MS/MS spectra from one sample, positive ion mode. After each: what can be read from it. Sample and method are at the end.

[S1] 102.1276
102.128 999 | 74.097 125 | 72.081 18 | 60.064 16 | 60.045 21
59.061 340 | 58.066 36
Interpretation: Ion C6H16N+, likely [M+H]+ of C6H15N; structure open. Observed at 3.9 min.

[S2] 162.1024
162.102 999 <C9H12N3+ precursor> | 147.151 42 | 124.112 33 | 122.072 41 <C6H8N3+ loss of C3H4> | 121.076 34 <C7H9N2+ loss of C2H3N>
Interpretation: Ion formula C9H12N3+; adduct and structure open. Observed at 3.9 min.

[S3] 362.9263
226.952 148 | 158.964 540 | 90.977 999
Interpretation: Probably not a sample metabolite as such: salt cluster ion, C5H5O10Na6+. Observed at 3.9 min.

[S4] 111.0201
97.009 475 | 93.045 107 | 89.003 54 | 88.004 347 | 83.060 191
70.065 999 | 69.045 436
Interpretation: Not annotated. Observed at 4.0 min.

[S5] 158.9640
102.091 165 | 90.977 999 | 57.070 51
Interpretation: Reads as inorganic or metal-containing ion. Observed at 3.9 min.

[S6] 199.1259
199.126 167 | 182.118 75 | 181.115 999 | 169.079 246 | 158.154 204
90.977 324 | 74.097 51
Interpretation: Precursor loses H2O to 181.115. Observed at 3.9 min.

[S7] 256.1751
239.149 690 <C10H23O6+ loss of NH3> | 177.112 82 <C8H17O4+ loss of C2H9NO2> | 151.096 79 <C6H15O4+ loss of C4H11NO2> | 133.086 633 <C6H13O3+ loss of C4H13NO3> | 89.060 999 <C4H9O2+ loss of C6H17NO4>
Interpretation: [M+NH4]+ of C10H22O6; best candidate, uncertain: pentaethylene glycol, OCCOCCOCCOCCOCCO. Class: Organooxygen compounds. Observed at 4.0 min.
Structure candidates for C10H22O6 [M+NH4]+, most likely first: pentaethylene glycol, OCCOCCOCCOCCOCCO 0.61 | none of these 0.39

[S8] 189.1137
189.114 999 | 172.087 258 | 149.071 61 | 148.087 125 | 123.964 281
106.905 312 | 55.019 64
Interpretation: Ion formula C10H13N4+; adduct and structure open. This ion alone may not settle the call. Observed at 4.0 min.

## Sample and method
Acquired on: Q Exactive
Run type: blank
Method: C18 Polar column, Q Exactive, LC-MS/MS
Title: NIST 1950 Serum SRM serial dilution analyzed with Feature Based Molecular Networking
Tags: Benchmark
